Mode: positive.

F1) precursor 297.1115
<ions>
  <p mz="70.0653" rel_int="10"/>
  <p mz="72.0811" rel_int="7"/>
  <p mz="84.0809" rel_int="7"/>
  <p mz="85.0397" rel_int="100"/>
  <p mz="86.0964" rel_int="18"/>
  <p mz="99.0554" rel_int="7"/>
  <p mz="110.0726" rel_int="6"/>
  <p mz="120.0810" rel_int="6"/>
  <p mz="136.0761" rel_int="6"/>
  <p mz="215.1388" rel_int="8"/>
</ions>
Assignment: Fragments with one fitting formula: 136.0761 C8H10NO+, 120.0810 C8H10N+, 99.0554 C4H7N2O+, 86.0964 C5H12N+, 85.0397 C3H5N2O+, 84.0809 C5H10N+, 72.0811 C4H10N+, 70.0653 C4H8N+. Ranked ion formulas (unconfirmed): C10H21N2O6S+ (score 0.29, explains 86%). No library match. Retention 1.8 min.

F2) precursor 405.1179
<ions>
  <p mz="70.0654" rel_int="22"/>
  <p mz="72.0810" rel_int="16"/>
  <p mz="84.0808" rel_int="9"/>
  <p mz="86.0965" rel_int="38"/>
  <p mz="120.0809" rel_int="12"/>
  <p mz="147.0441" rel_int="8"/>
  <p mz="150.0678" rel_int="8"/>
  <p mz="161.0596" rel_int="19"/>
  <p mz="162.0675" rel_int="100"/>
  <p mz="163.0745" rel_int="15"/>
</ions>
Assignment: Fragments with one fitting formula: 120.0809 C8H10N+, 86.0965 C5H12N+, 84.0808 C5H10N+, 72.0810 C4H10N+, 70.0654 C4H8N+. No formula scored well. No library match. Retention 2.1 min.

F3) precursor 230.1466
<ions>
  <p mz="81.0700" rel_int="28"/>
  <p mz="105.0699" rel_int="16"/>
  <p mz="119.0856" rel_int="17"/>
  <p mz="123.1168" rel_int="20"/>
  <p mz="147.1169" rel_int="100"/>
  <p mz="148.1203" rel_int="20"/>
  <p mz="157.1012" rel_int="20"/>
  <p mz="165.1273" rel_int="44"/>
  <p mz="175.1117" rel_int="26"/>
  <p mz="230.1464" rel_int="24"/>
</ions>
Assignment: Likely the lipid FA 12:2;O2 (C12H20O4, [M+H]+). The selected precursor is its M+1 isotope peak. Retention 2.9 min.

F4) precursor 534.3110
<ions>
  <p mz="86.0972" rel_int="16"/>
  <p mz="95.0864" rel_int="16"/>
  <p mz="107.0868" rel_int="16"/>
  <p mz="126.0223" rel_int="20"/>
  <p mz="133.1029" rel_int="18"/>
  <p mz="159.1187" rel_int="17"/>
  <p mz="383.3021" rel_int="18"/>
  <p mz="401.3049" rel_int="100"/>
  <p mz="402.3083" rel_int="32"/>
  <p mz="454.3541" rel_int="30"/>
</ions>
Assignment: Losses from the precursor: SO3 to 454.3541. Fragments with one fitting formula: 95.0864 C7H11+, 86.0972 C5H12N+. No formula scored well. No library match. Retention 3.7 min.

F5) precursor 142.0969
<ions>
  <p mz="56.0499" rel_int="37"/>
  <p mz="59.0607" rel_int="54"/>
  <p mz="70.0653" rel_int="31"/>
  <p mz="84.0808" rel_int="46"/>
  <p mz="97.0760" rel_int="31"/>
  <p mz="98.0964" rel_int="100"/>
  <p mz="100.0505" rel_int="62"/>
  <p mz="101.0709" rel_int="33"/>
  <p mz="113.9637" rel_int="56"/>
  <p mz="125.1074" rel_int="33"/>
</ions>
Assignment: Composition C6H12N3O+; not identified further. Retention 7.2 min.
Peak formulas, by exact mass: 101.0709 = C4H9N2O+ loss of C2H3N; 100.0505 = C3H6N3O+ loss of C3H6; 97.0760 = C5H9N2+ loss of CH3NO; 84.0808 = C5H10N+ loss of CH2N2O; 70.0653 = C4H8N+ loss of C2H4N2O; 59.0607 = C2H7N2+ loss of C4H5NO; 56.0499 = C3H6N+ loss of C3H6N2O

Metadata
Organism: Mus musculus
Instrument: Q-Exactive
Study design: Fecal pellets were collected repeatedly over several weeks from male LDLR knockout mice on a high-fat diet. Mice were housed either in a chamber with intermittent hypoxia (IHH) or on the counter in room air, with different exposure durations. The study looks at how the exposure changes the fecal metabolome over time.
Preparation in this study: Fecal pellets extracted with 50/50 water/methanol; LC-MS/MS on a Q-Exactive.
Medium: high-fat diet
Treatment: intermittent hypoxia (IHH)
Time: collection 11
Dose: 8 weeks
Cage: 2
Extract: 50/50 water/methanol
Material: feces
Latitude and longitude as deposited: 32.84 N, 117.26 W
Setting: In chamber
Genotype: LDLR knockout
Title: Mouse Fecal Metabolites
